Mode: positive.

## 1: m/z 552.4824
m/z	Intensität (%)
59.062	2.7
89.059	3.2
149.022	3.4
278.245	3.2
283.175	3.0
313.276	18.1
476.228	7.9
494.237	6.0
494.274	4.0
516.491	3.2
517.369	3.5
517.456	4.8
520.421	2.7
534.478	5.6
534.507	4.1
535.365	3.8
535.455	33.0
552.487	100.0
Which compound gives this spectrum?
Mass differences fit NH3 to 535.455. By mass alone: 89.059 C4H9O2+. Retention 4.4 min.

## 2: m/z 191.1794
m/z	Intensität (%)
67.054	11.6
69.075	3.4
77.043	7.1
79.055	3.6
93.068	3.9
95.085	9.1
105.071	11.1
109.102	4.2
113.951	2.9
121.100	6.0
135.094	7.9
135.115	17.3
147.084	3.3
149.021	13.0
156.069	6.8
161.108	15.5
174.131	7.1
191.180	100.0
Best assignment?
Ion formula C14H23+; adduct and structure open. Retention 4.6 min.

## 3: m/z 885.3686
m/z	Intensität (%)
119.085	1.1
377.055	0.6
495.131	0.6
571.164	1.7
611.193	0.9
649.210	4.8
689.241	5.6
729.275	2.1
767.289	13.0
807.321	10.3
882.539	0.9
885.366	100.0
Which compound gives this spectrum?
Mass differences fit C6H6 to 807.321. By mass alone: 119.085 C9H11+. Retention 4.0 min.

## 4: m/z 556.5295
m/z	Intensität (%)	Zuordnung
88.120	0.5
89.062	0.8
133.085	1.2
177.106	0.5
225.107	0.7
251.087	0.6
283.262	24.2	C18H35O2+
371.226	4.1
485.439	0.7
521.381	0.6
539.389	1.4
539.408	1.4
539.433	1.1
539.465	0.6
556.528	100.0	C34H70NO4+ (precursor)
What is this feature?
Tentative composition C34H70NO4+. This scan alone may not settle the call. Retention 4.6 min.

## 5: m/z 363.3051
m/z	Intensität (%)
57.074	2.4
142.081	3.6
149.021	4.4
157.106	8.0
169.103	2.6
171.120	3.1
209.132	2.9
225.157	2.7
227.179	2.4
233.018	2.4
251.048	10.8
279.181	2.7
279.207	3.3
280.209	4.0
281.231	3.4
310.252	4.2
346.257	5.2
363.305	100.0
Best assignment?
Not annotated. Retention 4.6 min.

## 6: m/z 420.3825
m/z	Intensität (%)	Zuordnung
71.087	2.4
149.024	5.3
150.028	3.2
159.115	5.1
171.137	4.5	C10H19O2+
173.133	3.0
187.150	3.4
199.147	3.8
213.165	4.6
215.180	3.2
241.197	3.6
255.213	5.0
313.007	3.8
325.039	4.8
367.334	62.3	C27H43+ (loss of 2 H2O + NH3)
385.348	100.0	C27H45O+ (loss of H2O + NH3)
403.356	30.2	C27H47O2+ (loss of NH3)
420.382	29.6	C27H50NO2+ (precursor)
What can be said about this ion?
[M+NH4]+ of C27H46O2; a weak lead is CC(C)CCCC(C)C1CCC2C3CC4OC45CC(O)CCC5(C)C3CCC12C or something close to it. Retention 4.4 min.
Chance of each structure for C27H46O2 [M+NH4]+: 7alpha-Hydroxycholesterol, CC(C)CCCC(C)C1CCC2C3C(O)C=C4CC(O)CCC4(C)C3CCC12C: 0.30; CC(C)CCCC(C)C1CCC2C3CC4OC45CC(O)CCC5(C)C3CCC12C: 0.16; 5Alpha-Cholestan-3Beta-Ol-6-One, CC(C)CCCC(C)C1CCC2C3CC(=O)C4CC(O)CCC4(C)C3CCC12C: 0.15; 4beta-hydroxy-cholesterol (LMST01010014), CC(C)CCCC(C)C1CCC2C3CC=C4C(O)C(O)CCC4(C)C3CCC12C: 0.08; astropectenol D, CC(C)CCCC(C)C1CCC2C3=CCC4CC(O)CCC4(C)C3(O)CCC21C: 0.03; something else: 0.28

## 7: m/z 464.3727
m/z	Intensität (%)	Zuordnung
74.097	48.8	C4H12N+
81.075	1.2
88.114	2.4
149.018	4.2
171.139	4.4	C10H19O2+
308.299	6.8
325.326	1.6
343.006	3.2
391.379	11.9
404.315	5.2	C25H42NO3+ (loss of C3H8O)
419.404	2.6
423.316	2.7
446.372	5.4
446.398	4.1
447.126	5.0
447.422	1.8
464.370	100.0	C28H50NO4+ (precursor)
Best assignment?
Tentative composition C28H50NO4+. This scan alone may not settle the call. Retention 4.0 min.

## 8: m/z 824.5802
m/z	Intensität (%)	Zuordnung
184.072	14.9	C5H15NO4P+
551.503	7.2	C35H67O4+
641.513	2.7
737.505	1.9
765.496	2.8
806.566	76.8	C46H81NO8P+ (loss of H2O)
824.574	100.0	C46H83NO9P+ (precursor)
What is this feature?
Tentative composition C46H83NO9P+. Retention 4.6 min.

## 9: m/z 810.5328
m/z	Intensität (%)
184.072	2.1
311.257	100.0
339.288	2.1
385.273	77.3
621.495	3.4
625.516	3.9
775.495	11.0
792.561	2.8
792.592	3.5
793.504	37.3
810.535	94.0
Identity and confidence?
Mass differences fit NH3 to 793.504, H2O + NH3 to 775.495. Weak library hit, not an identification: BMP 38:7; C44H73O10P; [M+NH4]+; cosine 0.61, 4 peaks. Retention 4.5 min.

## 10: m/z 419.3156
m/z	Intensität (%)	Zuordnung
57.073	4.2
59.062	2.2
71.087	12.2
85.103	9.0
127.147	12.0	C9H19+
149.023	67.6	C8H5O3+
167.033	4.9	C8H7O4+
275.163	13.5	C17H23O3+ (loss of C9H20O)
293.171	10.9
336.175	1.5
336.204	2.7
359.168	2.3
360.320	2.1
378.130	1.6
384.321	1.9
401.346	1.6
402.341	4.0
419.313	100.0	C26H43O4+ (precursor)
Annotation?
Ion C26H43O4+, likely [M+H]+ of C26H42O4; structure open. This scan alone may not settle the call. Retention 4.4 min.

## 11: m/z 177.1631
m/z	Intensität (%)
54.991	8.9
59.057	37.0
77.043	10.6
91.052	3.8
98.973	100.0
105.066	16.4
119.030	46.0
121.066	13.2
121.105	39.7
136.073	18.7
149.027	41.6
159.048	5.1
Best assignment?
Tentative composition C13H21+. This scan alone may not settle the call. Much of the strong signal is not assigned to this ion. Retention 4.7 min.

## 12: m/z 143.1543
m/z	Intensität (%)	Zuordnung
59.063	10.8
60.046	0.8
84.081	5.5	C5H10N+ (loss of C3H9N)
101.108	11.3	C5H13N2+ (loss of C3H6)
102.090	1.4
125.106	0.5
143.154	100.0	C8H19N2+ (precursor)
Which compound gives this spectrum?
Ion C8H19N2+, likely [M+H]+ of C8H18N2; structure open. Retention 4.5 min.
Chance of each structure for C8H18N2 [M+H]+: N,N'-di(propan-2-yl)ethene-1,2-diamine, CC(C)NC=CNC(C)C: 0.06; N,N'-di(propan-2-yl)ethanimidamide, CC(=NC(C)C)NC(C)C: 0.06; something else: 0.88

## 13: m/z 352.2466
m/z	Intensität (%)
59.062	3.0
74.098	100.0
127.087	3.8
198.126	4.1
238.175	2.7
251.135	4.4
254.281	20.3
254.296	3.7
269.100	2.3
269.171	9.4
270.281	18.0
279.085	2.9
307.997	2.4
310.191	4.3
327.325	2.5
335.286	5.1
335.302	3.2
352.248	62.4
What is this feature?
Tentative composition C20H34NO4+. This scan alone may not settle the call. Retention 4.4 min.

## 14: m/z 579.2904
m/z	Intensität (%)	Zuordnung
301.140	100.0	C16H22NaO4+
579.290	16.7	C32H44NaO8+ (precursor)
Best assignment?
Tentative composition C32H44NaO8+. This scan alone may not settle the call. Retention 4.3 min.

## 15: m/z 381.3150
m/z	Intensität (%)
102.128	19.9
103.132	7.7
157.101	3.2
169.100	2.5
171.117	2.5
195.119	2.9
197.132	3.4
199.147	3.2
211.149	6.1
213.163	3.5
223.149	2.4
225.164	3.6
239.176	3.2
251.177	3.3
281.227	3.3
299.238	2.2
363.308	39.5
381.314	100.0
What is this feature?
By mass alone: 171.117 C13H15+, 169.100 C13H13+, 157.101 C12H13+, 102.128 C6H16N+. Retention 4.5 min.

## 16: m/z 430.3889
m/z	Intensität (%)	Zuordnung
98.096	1.4	C6H12N+
101.062	1.4
116.103	0.5
129.053	1.1
156.137	3.1
174.147	10.6
297.278	10.3	C19H37O2+ (loss of C6H15NO2)
363.330	0.7
370.132	0.5
381.330	0.6
395.354	3.8	C25H47O3+ (loss of H2O + NH3)
412.365	1.3
413.242	0.9
413.321	0.5
413.361	4.2	C25H49O4+ (loss of NH3)
413.388	1.8
430.389	100.0	C25H52NO4+ (precursor)
Best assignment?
Ion C25H52NO4+, likely [M+H]+ of C25H51NO4; structure open. This scan alone may not settle the call. Retention 4.3 min.
Chance of each structure for C25H51NO4 [M+H]+: CCCCCCCCCCCCCCCC(=O)OC(C)CN(CC(C)O)CC(C)O (in silico): 0.16; something else: 0.84

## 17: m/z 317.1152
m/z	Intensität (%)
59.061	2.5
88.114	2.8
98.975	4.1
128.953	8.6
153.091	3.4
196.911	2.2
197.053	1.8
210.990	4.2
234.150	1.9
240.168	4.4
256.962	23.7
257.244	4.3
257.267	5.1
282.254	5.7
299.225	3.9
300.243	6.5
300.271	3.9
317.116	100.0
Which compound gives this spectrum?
Tentative composition C16H22KO4+. This ion alone may not settle the call. Retention 4.5 min.

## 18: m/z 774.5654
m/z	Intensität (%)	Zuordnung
184.073	17.0	C5H15NO4P+
633.512	1.4
756.551	52.8	C42H79NO8P+ (loss of H2O)
774.560	100.0	C42H81NO9P+ (precursor)
Best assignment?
A weak lead: PC 34:2;O, C42H80NO9P, [M+H]+. This scan alone may not settle the call. Retention 4.3 min.

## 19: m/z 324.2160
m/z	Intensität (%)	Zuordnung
86.097	5.3	C5H12N+
95.087	2.0
149.023	40.8	C8H5O3+ (loss of C10H25NO)
156.127	2.0
181.062	5.2
205.085	20.6
223.099	3.7
223.110	5.9
223.181	3.1
240.141	2.9
241.130	2.5
242.247	2.5
242.254	1.9
279.093	6.4
279.160	37.3	C16H23O4+ (loss of C2H7N)
282.154	2.7
282.189	6.1
324.217	100.0	C18H30NO4+ (precursor)
What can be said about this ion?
Tentative composition C18H30NO4+. This scan alone may not settle the call. Retention 4.4 min.
Chance of each structure for C18H26O4 [M+NH4]+: Dipentyl phthalate, CCCCCOC(=O)c1ccccc1C(=O)OCCCCC: 0.07; 1-O-butyl 4-O-hexyl benzene-1,4-dicarboxylate, CCCCCCOC(=O)c1ccc(C(=O)OCCCC)cc1: 0.04; something else: 0.89

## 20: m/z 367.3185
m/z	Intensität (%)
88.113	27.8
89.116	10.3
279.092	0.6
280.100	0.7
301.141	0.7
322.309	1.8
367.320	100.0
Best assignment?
Ion formula C21H44NaO3+; adduct and structure open. This ion alone may not settle the call. Retention 4.3 min.

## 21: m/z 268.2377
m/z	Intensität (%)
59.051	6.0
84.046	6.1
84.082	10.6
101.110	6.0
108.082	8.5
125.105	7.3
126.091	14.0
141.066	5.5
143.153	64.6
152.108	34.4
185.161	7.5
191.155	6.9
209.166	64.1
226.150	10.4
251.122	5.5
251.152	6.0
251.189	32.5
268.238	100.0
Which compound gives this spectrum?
By mass alone: 143.153 C8H19N2+. Retention 4.6 min.

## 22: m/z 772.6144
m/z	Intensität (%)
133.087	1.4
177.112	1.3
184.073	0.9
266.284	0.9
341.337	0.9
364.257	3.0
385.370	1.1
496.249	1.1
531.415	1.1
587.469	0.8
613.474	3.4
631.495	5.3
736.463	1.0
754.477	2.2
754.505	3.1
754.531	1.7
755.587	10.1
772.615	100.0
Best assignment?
Tentative composition C40H86NO12+. This scan alone may not settle the call. Retention 4.0 min.

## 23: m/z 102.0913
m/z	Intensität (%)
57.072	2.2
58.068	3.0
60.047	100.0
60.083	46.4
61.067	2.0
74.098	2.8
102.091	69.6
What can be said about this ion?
Tentative composition C5H12NO+. Retention 4.2 min.

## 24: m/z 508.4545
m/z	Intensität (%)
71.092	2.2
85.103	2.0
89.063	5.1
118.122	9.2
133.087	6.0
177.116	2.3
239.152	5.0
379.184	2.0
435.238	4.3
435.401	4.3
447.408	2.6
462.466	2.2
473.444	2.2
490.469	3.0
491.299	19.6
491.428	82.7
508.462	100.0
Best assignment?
Mass differences fit NH3 to 491.428. By mass alone: 133.087 C6H13O3+, 118.122 C6H16NO+. Retention 4.5 min.

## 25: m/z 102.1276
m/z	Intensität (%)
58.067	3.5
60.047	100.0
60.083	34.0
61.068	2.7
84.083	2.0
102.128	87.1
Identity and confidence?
Tentative composition C6H16N+. Retention 4.7 min.

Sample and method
Organism or sample type: Mus musculus
Treatment: palmitate + oleate
Material: macrophages
Method: QTOF positive mode
Genotype: wild type
Title: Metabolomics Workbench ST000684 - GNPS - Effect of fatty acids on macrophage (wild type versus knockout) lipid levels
